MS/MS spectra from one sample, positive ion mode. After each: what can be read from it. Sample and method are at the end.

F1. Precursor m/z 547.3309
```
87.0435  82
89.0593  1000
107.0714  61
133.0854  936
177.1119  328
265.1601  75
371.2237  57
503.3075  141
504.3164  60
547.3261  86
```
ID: [M+H]+ of C24H50O13; best candidate, uncertain: dodecaethylene glycol, OCCOCCOCCOCCOCCOCCOCCOCCOCCOCCOCCOCCO. Likely class: Organooxygen compounds. Eluted at 41 s.
Possible structures for C24H50O13 [M+H]+ (probability): dodecaethylene glycol, OCCOCCOCCOCCOCCOCCOCCOCCOCCOCCOCCOCCO, p=0.68 | not listed, p=0.32
Peak formulas, by exact mass: 87.0435 C4H7O2+ | 89.0593 C4H9O2+ | 133.0854 C6H13O3+ | 177.1119 C8H17O4+ | 547.3261 C24H51O13+ precursor

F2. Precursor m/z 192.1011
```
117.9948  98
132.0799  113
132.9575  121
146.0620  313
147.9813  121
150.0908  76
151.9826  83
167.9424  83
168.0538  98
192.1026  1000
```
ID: Ion formula probably C11H14NO2+. Eluted at 41 s.

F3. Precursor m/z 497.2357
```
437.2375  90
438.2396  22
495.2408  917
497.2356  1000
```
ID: Ion formula probably C20H42KO11+. Another ion of the same compound would help confirm this. Eluted at 35 s.

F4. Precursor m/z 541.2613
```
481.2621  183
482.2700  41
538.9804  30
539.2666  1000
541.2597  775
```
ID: Ion formula probably C22H46KO12+. Another ion of the same compound would help confirm this. Eluted at 42 s.

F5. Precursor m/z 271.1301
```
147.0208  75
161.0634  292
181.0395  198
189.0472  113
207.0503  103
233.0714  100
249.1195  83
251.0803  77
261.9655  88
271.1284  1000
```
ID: Ion formula probably C15H20NaO3+. Eluted at 41 s.

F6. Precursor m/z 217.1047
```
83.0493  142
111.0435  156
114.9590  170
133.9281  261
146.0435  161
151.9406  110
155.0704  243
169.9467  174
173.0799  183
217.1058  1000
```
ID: Ion formula probably C9H14N4NaO+. A better scan would help confirm this. Eluted at 41 s.

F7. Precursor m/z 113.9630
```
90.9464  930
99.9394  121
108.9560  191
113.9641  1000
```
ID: Reads as inorganic or metal-containing ion. A better scan would help confirm this. Eluted at 60 s.

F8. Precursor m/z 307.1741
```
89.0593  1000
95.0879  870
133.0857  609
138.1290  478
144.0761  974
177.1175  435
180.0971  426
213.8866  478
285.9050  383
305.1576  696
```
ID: By mass alone: 144.0761 C5H10N3O2+, 133.0857 C6H13O3+, 89.0593 C4H9O2+. Possible markers: 133.0857 (polyethylene glycol unit), 89.0593 (polyethylene glycol unit). Eluted at 75 s.

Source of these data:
Species: Homo sapiens
Acquired on: maXis
Preparation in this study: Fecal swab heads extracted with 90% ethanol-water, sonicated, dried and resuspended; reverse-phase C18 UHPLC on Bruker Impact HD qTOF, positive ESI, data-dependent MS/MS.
Extract: 90% ethanol-water
Material: feces (swab extract)
Data set: AMG Veg 500 09222016
